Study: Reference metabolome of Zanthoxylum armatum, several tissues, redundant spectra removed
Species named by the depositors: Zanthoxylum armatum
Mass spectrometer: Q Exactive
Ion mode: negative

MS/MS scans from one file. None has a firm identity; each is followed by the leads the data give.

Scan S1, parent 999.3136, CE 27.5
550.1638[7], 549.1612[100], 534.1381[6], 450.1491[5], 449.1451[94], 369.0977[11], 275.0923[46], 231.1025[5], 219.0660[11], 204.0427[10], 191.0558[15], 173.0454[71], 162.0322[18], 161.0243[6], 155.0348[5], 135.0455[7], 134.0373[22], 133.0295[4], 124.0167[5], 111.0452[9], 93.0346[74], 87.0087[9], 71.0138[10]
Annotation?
Low-mass fragments fit 111.0452 C6H7O2-, 93.0346 C6H5O-, 87.0087 C3H3O3-, 71.0138 C3H3O2-. Formula: undetermined. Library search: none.

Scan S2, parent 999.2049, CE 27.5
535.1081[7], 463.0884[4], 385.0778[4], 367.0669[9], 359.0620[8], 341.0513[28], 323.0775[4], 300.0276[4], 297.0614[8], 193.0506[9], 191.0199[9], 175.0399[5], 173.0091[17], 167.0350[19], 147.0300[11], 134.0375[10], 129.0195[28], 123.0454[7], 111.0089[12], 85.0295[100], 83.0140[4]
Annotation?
Low-mass fragments fit 129.0195 C5H5O4-, 123.0454 C7H7O2-, 111.0089 C5H3O3-, 85.0295 C4H5O2-. Formula: undetermined. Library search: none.

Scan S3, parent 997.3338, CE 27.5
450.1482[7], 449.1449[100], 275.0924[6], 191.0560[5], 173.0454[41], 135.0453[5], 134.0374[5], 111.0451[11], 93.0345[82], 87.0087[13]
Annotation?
Low-mass fragments fit 111.0451 C6H7O2-, 93.0345 C6H5O-, 87.0087 C3H3O3-. Formula: undetermined. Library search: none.

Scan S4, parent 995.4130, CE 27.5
517.1706[7], 491.1929[7] C25H31O10-, 431.1703[8], 415.2334[42] C21H35O8-, 373.2240[10] C19H33O7-, 337.1080[99] C20H17O5-, 322.0842[19], 221.0659[8], 211.0609[16] C10H11O5-, 196.0379[8], 191.0560[9] C7H11O6-, 181.0144[12] C8H5O5-, 179.0560[19] C6H11O6-, 161.0453[28] C6H9O5-, 149.0455[16] C5H9O5-, 143.0350[16] C6H7O4-, 131.0348[10] C5H7O4-, 125.0242[6] C6H5O3-, 119.0351[23] C4H7O4-, 113.0245[47] C5H5O3-, 101.0244[84] C4H5O3-, 93.0347[6] C6H5O-, 89.0244[53] C3H5O3-, 85.0295[19] C4H5O2-, 83.0139[22] C4H3O2-, 73.0294[61] C3H5O2-, 72.9932[8] C2HO3-, 71.0138[100] C3H3O2-
Which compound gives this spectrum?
Ion formula probably C48H67O22-.

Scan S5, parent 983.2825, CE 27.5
464.0914[6], 463.0880[100] C21H19O12-, 301.0349[27], 300.0274[60] C15H8O7-•, 271.0246[38], 255.0298[12], 243.0295[8], 151.0037[6]
Best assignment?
Ion formula probably C47H51O23-.

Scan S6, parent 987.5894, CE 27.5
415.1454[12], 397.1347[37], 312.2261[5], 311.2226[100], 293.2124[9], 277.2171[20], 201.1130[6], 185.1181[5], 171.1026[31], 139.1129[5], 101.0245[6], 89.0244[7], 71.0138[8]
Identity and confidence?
Low-mass fragments fit 139.1129 C9H15O-, 101.0245 C4H5O3-, 89.0244 C3H5O3-, 71.0138 C3H3O2-. Formula: undetermined. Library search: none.

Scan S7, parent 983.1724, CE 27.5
506.1018[9], 505.0985[100] C23H21O13-, 301.0343[22], 300.0273[82] C15H8O7-•, 271.0246[42], 255.0296[20], 243.0296[7] C13H7O5-, 151.0036[6]
Annotation?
Ion formula probably C44H39O26-.

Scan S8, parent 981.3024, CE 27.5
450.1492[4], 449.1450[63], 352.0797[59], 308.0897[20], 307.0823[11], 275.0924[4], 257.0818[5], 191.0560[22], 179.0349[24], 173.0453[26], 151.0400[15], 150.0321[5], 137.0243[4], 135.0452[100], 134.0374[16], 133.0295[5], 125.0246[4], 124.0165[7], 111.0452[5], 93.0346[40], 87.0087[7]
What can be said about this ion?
Low-mass fragments fit 151.0400 C8H7O3-, 93.0346 C6H5O-, 87.0087 C3H3O3-. Formula: undetermined. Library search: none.

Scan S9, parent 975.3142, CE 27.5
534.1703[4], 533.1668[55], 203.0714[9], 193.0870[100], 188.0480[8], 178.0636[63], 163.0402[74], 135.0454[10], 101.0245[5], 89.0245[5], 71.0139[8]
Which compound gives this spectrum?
Low-mass fragments fit 89.0245 C3H5O3-, 71.0139 C3H3O2-. Formula: undetermined. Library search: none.

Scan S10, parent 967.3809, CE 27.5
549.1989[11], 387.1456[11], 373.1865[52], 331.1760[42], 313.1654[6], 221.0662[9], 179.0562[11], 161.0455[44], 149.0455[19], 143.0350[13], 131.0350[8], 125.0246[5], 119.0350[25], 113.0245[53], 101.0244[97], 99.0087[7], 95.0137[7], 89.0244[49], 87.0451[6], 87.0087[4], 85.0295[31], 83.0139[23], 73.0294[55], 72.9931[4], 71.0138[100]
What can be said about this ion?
Low-mass fragments fit 125.0246 C6H5O3-, 113.0245 C5H5O3-, 101.0244 C4H5O3-, 99.0087 C4H3O3-, 95.0137 C5H3O2-, 89.0244 C3H5O3-, 87.0451 C4H7O2-, 85.0295 C4H5O2-, 83.0139 C4H3O2-, 73.0294 C3H5O2-, 71.0138 C3H3O2-. Formula: undetermined. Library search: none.

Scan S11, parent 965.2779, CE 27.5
491.1409[45] C20H27O14-, 474.1340[7], 473.1300[100] C20H25O13-, 383.0989[5] C17H19O10-, 371.0982[57] C16H19O10-, 353.0875[17] C16H17O9-, 305.0666[31] C15H13O7-, 275.0561[71] C14H11O6-, 251.0562[4] C12H11O6-, 247.0609[8] C13H11O5-, 245.0457[5] C13H9O5-, 233.0455[25] C12H9O5-, 232.0376[6], 209.0455[64] C10H9O5-, 205.0504[7] C11H9O4-, 191.0349[9] C10H7O4-, 179.0350[4] C9H7O4-, 167.0350[19] C8H7O4-, 137.0609[6] C8H9O2-, 125.0245[11] C6H5O3-, 123.0452[7] C7H7O2-, 95.0503[6] C6H7O-, 83.0138[8] C4H3O2-, 81.0345[5] C5H5O-
What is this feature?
Ion formula probably C40H53O27-.

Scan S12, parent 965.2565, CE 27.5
610.1484[10], 609.1459[100] C27H29O16-, 301.0348[26], 300.0274[65] C15H8O7-•, 271.0247[32], 255.0298[15], 243.0297[5] C13H7O5-, 178.9986[4], 151.0037[8]
Annotation?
Ion formula probably C43H49O25-.

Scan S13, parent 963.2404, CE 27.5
626.1436[8], 625.1404[100] C27H29O17-, 301.0335[10], 300.0273[84] C15H8O7-•, 271.0246[43], 255.0297[19], 243.0296[8] C13H7O5-, 191.0561[16] C7H11O6-, 151.0036[5]
Which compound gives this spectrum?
[M-H]- of C43H48O25; a weak lead is COc1cc(C=CC(=O)OCC2OC(OC3C(OC4C(Oc5c(-c6ccc(O)c(O)c6)oc6cc(O)cc(O)c6c5=O)OC(CO)C(O)C4O)OC(CO)C(O)C3O)C(O)C(O)C2O)ccc1O or something close to it.

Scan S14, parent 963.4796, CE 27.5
481.1700[4], 460.2617[6], 459.2598[71] C23H39O9-, 417.2495[16] C21H37O8-, 415.2341[14] C21H35O8-, 400.2413[7], 399.2385[100] C21H35O7-, 173.0454[4] C7H9O5-, 161.0455[10] C6H9O5-, 125.0241[4] C6H5O3-, 113.0244[22] C5H5O3-, 101.0244[16] C4H5O3-, 93.0344[5] C6H5O-, 89.0243[5] C3H5O3-, 85.0295[17] C4H5O2-, 73.0294[8] C3H5O2-, 71.0138[27] C3H3O2-
Identity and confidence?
Ion formula probably C46H75O21-.

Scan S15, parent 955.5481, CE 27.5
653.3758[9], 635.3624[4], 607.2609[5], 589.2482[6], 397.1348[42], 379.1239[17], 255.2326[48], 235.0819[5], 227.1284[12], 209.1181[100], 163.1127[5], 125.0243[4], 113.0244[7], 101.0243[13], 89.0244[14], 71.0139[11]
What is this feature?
Low-mass fragments fit 113.0244 C5H5O3-, 101.0243 C4H5O3-, 89.0244 C3H5O3-, 71.0139 C3H3O2-. Formula: undetermined. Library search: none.

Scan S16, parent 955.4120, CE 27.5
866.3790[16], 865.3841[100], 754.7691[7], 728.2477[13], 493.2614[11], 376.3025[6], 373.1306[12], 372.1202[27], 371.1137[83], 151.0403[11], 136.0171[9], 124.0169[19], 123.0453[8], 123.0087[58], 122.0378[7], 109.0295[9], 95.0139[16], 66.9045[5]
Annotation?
Low-mass fragments fit 123.0453 C7H7O2-, 109.0295 C6H5O2-, 95.0139 C5H3O2-. Formula: undetermined. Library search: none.

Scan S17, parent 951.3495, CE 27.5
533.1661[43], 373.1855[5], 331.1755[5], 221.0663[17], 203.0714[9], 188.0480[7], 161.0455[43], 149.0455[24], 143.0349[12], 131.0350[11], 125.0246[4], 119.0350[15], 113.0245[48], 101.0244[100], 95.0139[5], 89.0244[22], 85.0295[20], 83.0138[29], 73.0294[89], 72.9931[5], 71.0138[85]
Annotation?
Low-mass fragments fit 113.0245 C5H5O3-, 101.0244 C4H5O3-, 95.0139 C5H3O2-, 89.0244 C3H5O3-, 85.0295 C4H5O2-, 83.0138 C4H3O2-, 73.0294 C3H5O2-, 71.0138 C3H3O2-. Formula: undetermined. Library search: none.

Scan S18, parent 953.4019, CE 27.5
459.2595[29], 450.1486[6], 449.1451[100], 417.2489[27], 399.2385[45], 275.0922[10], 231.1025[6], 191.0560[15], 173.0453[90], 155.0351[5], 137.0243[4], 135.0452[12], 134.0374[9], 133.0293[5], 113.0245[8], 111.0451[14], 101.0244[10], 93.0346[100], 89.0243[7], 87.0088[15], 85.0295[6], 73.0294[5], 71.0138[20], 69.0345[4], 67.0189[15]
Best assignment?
Low-mass fragments fit 113.0245 C5H5O3-, 111.0451 C6H7O2-, 101.0244 C4H5O3-, 93.0346 C6H5O-, 89.0243 C3H5O3-, 87.0088 C3H3O3-, 85.0295 C4H5O2-, 71.0138 C3H3O2-, 67.0189 C4H3O-. Formula: undetermined. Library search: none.

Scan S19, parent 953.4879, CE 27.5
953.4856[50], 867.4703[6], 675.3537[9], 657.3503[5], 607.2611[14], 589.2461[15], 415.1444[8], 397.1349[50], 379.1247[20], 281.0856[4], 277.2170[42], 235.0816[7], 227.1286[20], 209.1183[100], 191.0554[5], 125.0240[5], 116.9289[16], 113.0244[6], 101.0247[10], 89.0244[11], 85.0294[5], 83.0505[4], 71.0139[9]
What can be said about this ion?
Low-mass fragments fit 113.0244 C5H5O3-, 101.0247 C4H5O3-, 89.0244 C3H5O3-, 71.0139 C3H3O2-. Formula: undetermined. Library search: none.
